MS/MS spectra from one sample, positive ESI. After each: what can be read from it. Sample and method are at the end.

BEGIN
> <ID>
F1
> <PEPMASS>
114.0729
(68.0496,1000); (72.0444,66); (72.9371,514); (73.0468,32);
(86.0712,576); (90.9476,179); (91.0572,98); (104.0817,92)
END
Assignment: No annotation. Retention 3.1 min.

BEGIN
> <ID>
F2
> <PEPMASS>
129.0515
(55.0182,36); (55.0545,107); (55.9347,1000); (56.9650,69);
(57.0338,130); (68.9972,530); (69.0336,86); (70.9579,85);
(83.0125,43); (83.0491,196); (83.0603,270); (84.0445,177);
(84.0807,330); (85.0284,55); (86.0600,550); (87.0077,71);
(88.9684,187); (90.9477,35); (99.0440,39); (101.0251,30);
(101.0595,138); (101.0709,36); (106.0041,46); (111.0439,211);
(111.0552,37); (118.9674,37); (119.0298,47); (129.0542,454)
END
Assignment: Small ions: 85.0284 C4H5O2+, 84.0445 C4H6NO+, 83.0603 C4H7N2+. Often a marker: 84.0445 (glutamate or glutamine fragment); isomers are possible. Retention 3.1 min.

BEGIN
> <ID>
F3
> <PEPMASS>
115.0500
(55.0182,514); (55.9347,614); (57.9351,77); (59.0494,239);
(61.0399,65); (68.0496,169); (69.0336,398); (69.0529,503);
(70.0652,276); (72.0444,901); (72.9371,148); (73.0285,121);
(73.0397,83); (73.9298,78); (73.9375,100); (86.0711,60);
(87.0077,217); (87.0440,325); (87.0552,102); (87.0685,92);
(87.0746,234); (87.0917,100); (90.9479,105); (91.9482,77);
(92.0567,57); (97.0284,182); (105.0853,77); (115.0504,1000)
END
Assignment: Mass differences fit CO to 87.0552, HNCO to 72.0444. Small ions: 87.0552 C3H7N2O+, 87.0440 C4H7O2+, 73.0397 C2H5N2O+, 73.0285 C3H5O2+, 72.0444 C3H6NO+, 69.0336 C4H5O+, 68.0496 C4H6N+, 59.0494 C3H7O+, 55.0182 C3H3O+. Retention 3.1 min.

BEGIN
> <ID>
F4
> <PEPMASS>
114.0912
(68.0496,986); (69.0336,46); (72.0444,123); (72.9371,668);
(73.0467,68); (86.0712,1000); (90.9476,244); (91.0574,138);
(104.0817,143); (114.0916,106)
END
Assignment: Ion formula probably C6H12NO+. Retention 3.1 min.

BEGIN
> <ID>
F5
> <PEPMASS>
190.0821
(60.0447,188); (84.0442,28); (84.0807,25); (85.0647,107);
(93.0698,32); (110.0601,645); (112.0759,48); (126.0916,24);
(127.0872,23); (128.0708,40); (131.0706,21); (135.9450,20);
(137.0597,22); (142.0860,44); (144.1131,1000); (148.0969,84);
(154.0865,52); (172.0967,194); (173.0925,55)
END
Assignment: Small ions: 154.0865 C8H12NO2+, 110.0601 C6H8NO+, 85.0647 C5H9O+, 60.0447 C2H6NO+. Retention 3.1 min.

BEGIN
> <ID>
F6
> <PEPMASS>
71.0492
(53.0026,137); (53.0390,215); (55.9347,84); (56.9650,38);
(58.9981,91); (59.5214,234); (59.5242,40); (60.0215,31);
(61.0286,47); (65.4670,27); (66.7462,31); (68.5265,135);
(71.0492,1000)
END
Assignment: Ion formula probably C4H7O+. Retention 3.1 min.

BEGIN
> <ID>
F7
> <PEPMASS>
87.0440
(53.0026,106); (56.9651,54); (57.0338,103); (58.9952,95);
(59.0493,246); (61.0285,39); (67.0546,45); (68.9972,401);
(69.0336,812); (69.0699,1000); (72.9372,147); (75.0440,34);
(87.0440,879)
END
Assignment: Composition C4H7O2+; not identified further. This scan alone may not settle the call. Retention 3.1 min.

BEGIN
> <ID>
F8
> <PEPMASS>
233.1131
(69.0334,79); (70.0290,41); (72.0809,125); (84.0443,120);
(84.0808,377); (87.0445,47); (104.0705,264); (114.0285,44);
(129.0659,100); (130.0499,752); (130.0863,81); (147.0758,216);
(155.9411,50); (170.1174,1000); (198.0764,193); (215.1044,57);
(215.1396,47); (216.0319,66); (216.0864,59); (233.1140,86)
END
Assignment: C9H17N2O5+; most likely C9H16N2O5 as [M+H]+. No structure assigned. Likely class: Carboxylic acids and derivatives. Estimated probability 0.99. Retention 3.1 min.
Candidates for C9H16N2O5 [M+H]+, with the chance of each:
3-hydroxybutyroyl glutamine, CC(O)CC(=O)NC(CCC(N)=O)C(=O)O (in silico) 18%
NC(=O)CCC(NC(=O)CCCO)C(=O)O (in silico) 6%
something else 76%
Peak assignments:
233.1140 C9H17N2O5+ (precursor)
216.0864 C9H14NO5+ (NH3 lost)
198.0764 C9H12NO4+ (H2O + NH3 lost)
147.0758 C5H11N2O3+ (C4H6O2 lost)
130.0863 C6H12NO2+
130.0499 C5H8NO3+
129.0659 C5H9N2O2+
104.0705 C4H10NO2+
87.0445 C4H7O2+
84.0808 C5H10N+
84.0443 C4H6NO+
72.0809 C4H10N+
70.0290 C3H4NO+
69.0334 C4H5O+

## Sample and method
Organism or sample type: Homo sapiens
Method: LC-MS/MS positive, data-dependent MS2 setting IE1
Material: urine
Treatment: nonsmokers
Project: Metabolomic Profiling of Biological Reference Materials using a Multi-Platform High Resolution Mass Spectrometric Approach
